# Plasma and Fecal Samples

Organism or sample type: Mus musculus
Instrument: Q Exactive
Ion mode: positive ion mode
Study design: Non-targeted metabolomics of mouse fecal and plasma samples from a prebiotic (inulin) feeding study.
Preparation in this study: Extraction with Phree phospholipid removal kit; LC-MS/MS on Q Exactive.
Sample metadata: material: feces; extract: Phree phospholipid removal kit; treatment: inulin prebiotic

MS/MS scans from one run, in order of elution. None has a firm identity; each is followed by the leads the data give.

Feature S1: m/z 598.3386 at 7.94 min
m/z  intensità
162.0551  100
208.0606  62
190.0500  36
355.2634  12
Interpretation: Candidate ion formulas, none certain: C34H48NO8+, score 0.71. Assuming C34H48NO8+: fragments: 355.2634 C24H35O2+, 208.0606 C10H10NO4+, 190.0500 C10H8NO3+, 162.0551 C9H8NO2+. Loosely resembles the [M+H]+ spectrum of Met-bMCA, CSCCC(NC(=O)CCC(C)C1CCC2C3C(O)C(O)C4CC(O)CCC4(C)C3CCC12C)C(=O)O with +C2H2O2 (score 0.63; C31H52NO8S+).

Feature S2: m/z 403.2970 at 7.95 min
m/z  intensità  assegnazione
403.2952  100  C24H39N2O3+ precursor
203.1276  42
114.0919  35  C6H12NO+
125.0965  25  C8H13O+
81.0706  24  C6H9+
175.0755  23  C11H11O2+
147.0806  23  C10H11O+
344.2594  21  C22H34NO2+
131.1182  21  C6H15N2O+
273.1855  19  C18H25O2+
95.0862  16  C7H11+
109.1016  15  C8H13+
135.0807  14  C9H11O+
97.1018  14  C7H13+
163.0756  14  C10H11O2+
88.1128  13  C5H14N+
107.0860  13  C8H11+
245.1900  13  C17H25O+
149.0963  13  C10H13O+
255.1747  11  C18H23O+
93.0705  11  C7H9+
151.0754  10  C9H11O2+
133.1014  10  C10H13+
123.1173  9  C9H15+
361.2859  9  C22H37N2O2+
121.1015  9  C9H13+
175.1116  8  C12H15O+
161.0963  8  C11H13O+
Interpretation: Tentative composition C24H39N2O3+. Another ion of the same compound would help confirm this. (p = 0.62)

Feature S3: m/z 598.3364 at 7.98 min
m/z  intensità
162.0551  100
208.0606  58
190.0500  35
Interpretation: Candidate ion formulas, none certain: C27H53NO11P+, score 0.51; C34H48NO8+, score 0.21. Top candidate: [M+H]+ of C27H52NO11P. Assuming C27H53NO11P+: fragments: 208.0606 C10H10NO4+, 190.0500 C10H8NO3+, 162.0551 C9H8NO2+.

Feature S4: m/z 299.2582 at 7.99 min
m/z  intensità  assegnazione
97.1017  100  C7H13+
83.0862  91  C6H11+
245.2265  59  C18H29+
95.0861  55  C7H11+
81.0706  54  C6H9+
263.2370  52  C18H31O+
111.1172  50  C8H15+
109.1016  40  C8H13+
133.1014  37  C10H13+
147.1170  33  C11H15+
161.1326  32  C12H17+
121.1015  28  C9H13+
119.0859  26  C9H11+
175.1483  25
149.1326  25  C11H17+
123.1171  24  C9H15+
107.0860  24  C8H11+
135.1170  23  C10H15+
163.1482  20  C12H19+
93.0704  19  C7H9+
179.1432  19
165.1275  18
105.0703  18  C8H9+
189.1639  17
125.1327  16  C9H17+
151.1120  15  C10H15O+
193.1590  13
137.0963  12  C9H13O+
Interpretation: C18H35O3+; most likely C18H34O3 as [M+H]+. No structure assigned. (p = 0.80).
Possible structures for C18H34O3 [M+H]+ (probability): 0.15 FA 18:1+1O, CCCCCCCCC1OC1CCCCCCCC(=O)O; 0.05 10-Oxooctadecanoic acid, CCCCCCCCC(=O)CCCCCCCCC(=O)O; 0.04 12-Oxooctadecanoic acid, CCCCCCC(=O)CCCCCCCCCCC(=O)O; 0.76 not listed

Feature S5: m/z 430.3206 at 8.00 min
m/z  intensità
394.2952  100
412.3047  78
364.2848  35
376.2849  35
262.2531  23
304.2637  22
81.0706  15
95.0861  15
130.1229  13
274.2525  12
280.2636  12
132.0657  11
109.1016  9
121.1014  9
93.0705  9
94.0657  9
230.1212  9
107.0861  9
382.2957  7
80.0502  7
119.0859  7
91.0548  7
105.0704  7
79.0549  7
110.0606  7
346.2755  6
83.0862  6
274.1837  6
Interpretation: By mass alone: 132.0657 C5H10NO3+, 130.1229 C7H16NO+, 121.1014 C9H13+, 119.0859 C9H11+, 110.0606 C6H8NO+, 109.1016 C8H13+, 107.0861 C8H11+, 105.0704 C8H9+, 95.0861 C7H11+, 94.0657 C6H8N+, 93.0705 C7H9+, 91.0548 C7H7+, 83.0862 C6H11+, 81.0706 C6H9+, 80.0502 C5H6N+, 79.0549 C6H7+.

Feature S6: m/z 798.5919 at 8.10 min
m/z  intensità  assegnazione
391.2845  100  C24H39O4+
373.2740  83  C24H37O3+
309.2578  56  C23H33+
355.2635  50  C24H35O2+
337.2529  16  C24H33O+
145.1012  9  C11H13+
319.2421  5  C24H31+
Interpretation: Tentatively 12-Ketolithocholic acid, CC(CCC(=O)O)C1CCC2C3CCC4CC(O)CCC4(C)C3CC(=O)C12C or a related isomer (C24H38O4, [2M+NH4]+). Another ion of the same compound would help confirm this. (p = 0.67)

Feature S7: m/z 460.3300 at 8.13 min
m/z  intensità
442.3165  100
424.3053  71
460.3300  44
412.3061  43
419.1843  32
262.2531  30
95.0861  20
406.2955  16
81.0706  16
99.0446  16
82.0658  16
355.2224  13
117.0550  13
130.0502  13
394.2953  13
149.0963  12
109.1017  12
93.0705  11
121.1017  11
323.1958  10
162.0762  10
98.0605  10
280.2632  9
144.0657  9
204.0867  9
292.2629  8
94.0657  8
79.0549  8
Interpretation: By mass alone: 149.0963 C10H13O+, 144.0657 C6H10NO3+, 130.0502 C5H8NO3+, 121.1017 C9H13+, 117.0550 C5H9O3+, 109.1017 C8H13+, 99.0446 C5H7O2+, 98.0605 C5H8NO+, 95.0861 C7H11+, 94.0657 C6H8N+, 93.0705 C7H9+, 82.0658 C5H8N+, 81.0706 C6H9+, 79.0549 C6H7+.

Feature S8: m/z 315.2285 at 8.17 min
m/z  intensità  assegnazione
315.2308  100  C19H32NaO2+ precursor
279.2321  57  C18H31O2+
95.0861  56  C7H11+
81.0706  47  C6H9+
109.1017  32  C8H13+
121.1015  22  C9H13+
261.2213  19  C18H29O+
123.1172  18  C9H15+
135.1170  17  C10H15+
107.0860  16  C8H11+
269.1898  16
147.1169  15  C11H15+
93.0705  14  C7H9+
243.2108  14  C18H27+
83.0862  13  C6H11+
145.1013  12  C11H13+
149.1326  10  C11H17+
105.0705  9  C8H9+
133.1013  9  C10H13+
119.0860  9  C9H11+
79.0549  9  C6H7+
161.1323  9  C12H17+
97.1016  9  C7H13+
173.1326  9  C13H17+
137.1326  8  C10H17+
131.0860  8  C10H11+
99.0811  8  C6H11O+
149.0960  8  C10H13O+
Interpretation: Tentative composition C19H32NaO2+. (p = 0.75)

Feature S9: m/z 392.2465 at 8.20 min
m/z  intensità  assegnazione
95.0861  100  C7H11+
81.0706  88  C6H9+
293.2476  57  C19H33O2+
109.1016  47  C8H13+
261.2213  28  C18H29O+
123.1171  28  C9H15+
243.2109  26  C18H27+
137.1326  22  C10H17+
173.1326  20  C13H17+
121.1015  17  C9H13+
135.1170  16  C10H15+
107.0860  14  C8H11+
159.1170  14  C12H15+
93.0705  13  C7H9+
356.2666  13
149.1327  13  C11H17+
151.1482  13  C11H19+
161.1326  12  C12H17+
147.1170  11  C11H15+
131.0858  11  C10H11+
145.1013  11  C11H13+
133.1014  11  C10H13+
177.1276  10  C12H17O+
310.2613  10
187.1483  10  C14H19+
163.1481  10  C12H19+
83.0862  9  C6H11+
79.0550  9  C6H7+
Interpretation: C19H38NO5S+; most likely C19H34O5S as [M+NH4]+. No structure assigned. (p = 0.75)

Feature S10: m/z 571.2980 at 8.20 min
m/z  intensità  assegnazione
145.0609  100  C5H9N2O3+
399.2856  42  C21H39N2O5+
116.0346  18  C4H6NO3+
381.2748  14  C21H37N2O4+
106.0503  9  C3H8NO3+
173.0211  7  C3H10O6P+
88.0399  6  C3H6NO2+
187.0715  5  C7H11N2O4+
98.9847  4  H4O4P+
Interpretation: Tentative composition C24H48N2O11P+. Class: Carboxylic acids and derivatives. (p = 0.66)

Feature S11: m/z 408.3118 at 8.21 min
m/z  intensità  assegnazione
355.2633  100  C24H35O2+
337.2528  12  C24H33O+
373.2714  11
408.3125  6  C24H42NO4+ precursor
147.1171  5  C11H15+
213.1641  5  C16H21+
135.1171  4  C10H15+
319.2423  4  C24H31+
145.1014  4  C11H13+
Interpretation: Tentatively 7alpha-hydroxy-3-oxo-5beta-cholan-24-oate, CC(CCC(=O)O)C1CCC2C3C(O)CC4CC(=O)CCC4(C)C3CCC12C or a related isomer (C24H38O4, [M+NH4]+). (p = 0.67).
Possible structures for C24H38O4 [M+NH4]+ (probability): 0.30 Apocholic acid, CC(CCC(=O)O)C1CCC2=C3CCC4CC(O)CCC4(C)C3CC(O)C21C; 0.12 7alpha-hydroxy-3-oxo-5beta-cholan-24-oate, CC(CCC(=O)O)C1CCC2C3C(O)CC4CC(=O)CCC4(C)C3CCC12C; 0.58 not listed

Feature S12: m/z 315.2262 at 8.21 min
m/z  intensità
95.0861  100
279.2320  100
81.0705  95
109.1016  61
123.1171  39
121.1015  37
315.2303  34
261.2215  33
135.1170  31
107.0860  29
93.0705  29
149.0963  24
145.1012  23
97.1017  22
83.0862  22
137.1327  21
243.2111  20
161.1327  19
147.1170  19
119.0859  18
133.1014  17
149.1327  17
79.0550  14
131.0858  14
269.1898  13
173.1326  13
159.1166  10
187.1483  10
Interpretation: By mass alone: 149.1327 C11H17+, 137.1327 C10H17+, 135.1170 C10H15+, 123.1171 C9H15+, 121.1015 C9H13+, 109.1016 C8H13+, 107.0860 C8H11+, 97.1017 C7H13+, 95.0861 C7H11+, 93.0705 C7H9+, 83.0862 C6H11+, 81.0705 C6H9+, 79.0550 C6H7+.

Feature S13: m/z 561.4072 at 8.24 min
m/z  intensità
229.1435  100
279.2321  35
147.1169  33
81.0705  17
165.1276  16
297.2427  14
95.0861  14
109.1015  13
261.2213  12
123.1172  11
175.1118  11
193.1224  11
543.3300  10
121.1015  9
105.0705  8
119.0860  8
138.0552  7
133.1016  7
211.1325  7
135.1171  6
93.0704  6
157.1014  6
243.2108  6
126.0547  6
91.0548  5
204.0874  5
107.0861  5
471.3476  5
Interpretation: By mass alone: 165.1276 C11H17O+, 157.1014 C12H13+, 147.1169 C11H15+, 138.0552 C7H8NO2+, 135.1171 C10H15+, 133.1016 C10H13+, 123.1172 C9H15+, 121.1015 C9H13+, 119.0860 C9H11+, 109.1015 C8H13+, 105.0705 C8H9+, 95.0861 C7H11+, 93.0704 C7H9+, 91.0548 C7H7+, 81.0705 C6H9+. Candidate ion formulas, none certain: C34H58O4P+, score 0.24.

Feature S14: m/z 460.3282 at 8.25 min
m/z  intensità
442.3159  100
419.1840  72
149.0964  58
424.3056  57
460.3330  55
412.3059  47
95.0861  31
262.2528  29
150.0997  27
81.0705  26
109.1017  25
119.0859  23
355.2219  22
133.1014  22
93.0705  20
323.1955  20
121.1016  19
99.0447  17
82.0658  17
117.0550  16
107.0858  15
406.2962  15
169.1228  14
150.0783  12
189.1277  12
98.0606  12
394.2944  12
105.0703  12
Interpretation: Precursor loses 3 H2O to 406.2962. By mass alone: 169.1228 C10H17O2+, 149.0964 C10H13O+, 133.1014 C10H13+, 121.1016 C9H13+, 119.0859 C9H11+, 117.0550 C5H9O3+, 109.1017 C8H13+, 107.0858 C8H11+, 105.0703 C8H9+, 99.0447 C5H7O2+, 98.0606 C5H8NO+, 95.0861 C7H11+, 93.0705 C7H9+, 82.0658 C5H8N+, 81.0705 C6H9+.

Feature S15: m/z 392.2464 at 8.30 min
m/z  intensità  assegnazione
95.0861  100  C7H11+
81.0706  94  C6H9+
293.2475  64  C19H33O2+
109.1016  42  C8H13+
123.1172  30  C9H15+
137.1327  27  C10H17+
243.2110  26  C18H27+
173.1326  23  C13H17+
261.2214  23  C18H29O+
121.1015  15  C9H13+
151.1484  13  C11H19+
135.1170  13  C10H15+
93.0705  12  C7H9+
131.0857  12  C10H11+
159.1170  12  C12H15+
107.0860  11  C8H11+
149.1327  10  C11H17+
187.1482  10  C14H19+
147.1169  10  C11H15+
145.1013  10  C11H13+
163.1483  10  C12H19+
191.1432  9  C13H19O+
177.1275  8  C12H17O+
161.1327  8  C12H17+
79.0549  7  C6H7+
177.1638  7  C13H21+
133.1014  7  C10H13+
163.1118  7  C11H15O+
Interpretation: C19H38NO5S+; most likely C19H34O5S as [M+NH4]+. No structure assigned. (p = 0.75)
